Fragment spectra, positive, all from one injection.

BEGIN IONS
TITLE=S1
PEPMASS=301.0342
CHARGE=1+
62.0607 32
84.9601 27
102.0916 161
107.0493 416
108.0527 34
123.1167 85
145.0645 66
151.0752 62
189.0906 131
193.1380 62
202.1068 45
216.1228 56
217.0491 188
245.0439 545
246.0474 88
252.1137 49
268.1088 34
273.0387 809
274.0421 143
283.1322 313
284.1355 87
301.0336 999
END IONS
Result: Losses from the precursor: CO to 273.0387. Likely formula C15H8O7 ([M+H]+, ion C15H9O7+). Retention 22.8 min.

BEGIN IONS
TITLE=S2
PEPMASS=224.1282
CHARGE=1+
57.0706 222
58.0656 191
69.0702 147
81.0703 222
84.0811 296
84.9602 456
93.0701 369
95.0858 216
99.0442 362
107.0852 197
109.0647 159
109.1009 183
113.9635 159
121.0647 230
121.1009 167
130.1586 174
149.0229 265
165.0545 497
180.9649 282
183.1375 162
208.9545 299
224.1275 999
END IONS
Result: Losses from the precursor: C3H9N to 165.0545, C5H7NO3 to 95.0858. Tentative composition C12H18NO3+. Retention 22.8 min.

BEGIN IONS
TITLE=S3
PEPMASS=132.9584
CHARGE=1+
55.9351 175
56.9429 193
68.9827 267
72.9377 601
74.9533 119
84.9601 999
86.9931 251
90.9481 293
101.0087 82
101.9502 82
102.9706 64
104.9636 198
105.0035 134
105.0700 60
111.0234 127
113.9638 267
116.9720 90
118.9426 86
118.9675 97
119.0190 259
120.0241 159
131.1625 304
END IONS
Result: Likely inorganic or metal-containing ion. Retention 22.8 min.

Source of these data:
Organism or sample type: Nelumbo nucifera
MS platform: Q Exactive
Study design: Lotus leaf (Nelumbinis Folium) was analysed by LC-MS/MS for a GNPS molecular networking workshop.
Sample metadata: method: Q Exactive; material: leaf
Data set: Workshop molecular network
Repository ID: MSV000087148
